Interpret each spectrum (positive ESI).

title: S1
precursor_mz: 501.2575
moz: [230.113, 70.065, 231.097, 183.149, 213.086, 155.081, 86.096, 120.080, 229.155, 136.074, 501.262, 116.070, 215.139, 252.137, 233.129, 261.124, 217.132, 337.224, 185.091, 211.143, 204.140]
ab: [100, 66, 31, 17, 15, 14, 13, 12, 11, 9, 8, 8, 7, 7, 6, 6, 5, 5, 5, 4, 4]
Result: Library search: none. Formula: undetermined. Fragments with one fitting formula: 155.081 C7H11N2O2+, 116.070 C5H10NO2+, 86.096 C5H12N+, 70.065 C4H8N+. Possible markers: 70.065 (proline immonium). Retention time: 6.0 min.

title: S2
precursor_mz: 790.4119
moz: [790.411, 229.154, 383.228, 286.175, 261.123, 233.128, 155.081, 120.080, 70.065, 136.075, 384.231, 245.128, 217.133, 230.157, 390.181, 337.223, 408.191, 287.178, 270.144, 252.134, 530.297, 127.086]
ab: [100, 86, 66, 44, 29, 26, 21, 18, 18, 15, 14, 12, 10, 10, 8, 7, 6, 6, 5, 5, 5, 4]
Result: [M+H]+ of C41H55N7O9; probably CCC(C)C(NC(=O)C1CCCN1C(=O)CNC(=O)C1CCCN1C(=O)C(Cc1ccccc1)NC(=O)C1CCCN1C(=O)C(N)Cc1ccc(O)cc1)C(=O)O or a near isomer. Retention time: 6.0 min.
Fragment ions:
- 790.411 precursor
- 530.297 C27H40N5O6+
- 390.181 C23H24N3O3+
- 286.175 C13H24N3O4+
- 270.144 C12H20N3O4+
- 261.123 C14H17N2O3+
- 252.134 C12H18N3O3+
- 245.128 C14H17N2O2+
- 233.128 C13H17N2O2+
- 217.133 C13H17N2O+
- 155.081 C7H11N2O2+
- 136.075 C8H10NO+
- 127.086 C6H11N2O+
- 70.065 C4H8N+
Chance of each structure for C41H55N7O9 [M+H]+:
- CCC(C)C(NC(=O)C1CCCN1C(=O)CNC(=O)C1CCCN1C(=O)C(Cc1ccccc1)NC(=O)C1CCCN1C(=O)C(N)Cc1ccc(O)cc1)C(=O)O 73%
- not listed 27%

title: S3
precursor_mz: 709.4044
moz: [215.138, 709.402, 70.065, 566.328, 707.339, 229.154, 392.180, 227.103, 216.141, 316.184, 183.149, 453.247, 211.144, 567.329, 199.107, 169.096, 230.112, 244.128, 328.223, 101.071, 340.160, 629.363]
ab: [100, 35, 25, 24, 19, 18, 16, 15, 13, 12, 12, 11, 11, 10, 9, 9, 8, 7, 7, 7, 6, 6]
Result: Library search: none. Candidate ion formulas, none certain: C41H61N2O4S2+, score 0.09. Fragments with one fitting formula: 101.071 C4H9N2O+, 70.065 C4H8N+. Possible markers: 70.065 (proline immonium). Retention time: 6.0 min.

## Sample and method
Organism: Burkholderia
Mass spectrometer: impact
Medium: LB
Extract: solid-phase extraction
Strain: Burkholderia multivorans CF-2
Time: 24 h
Project: Burkholderia trimethoprim LB
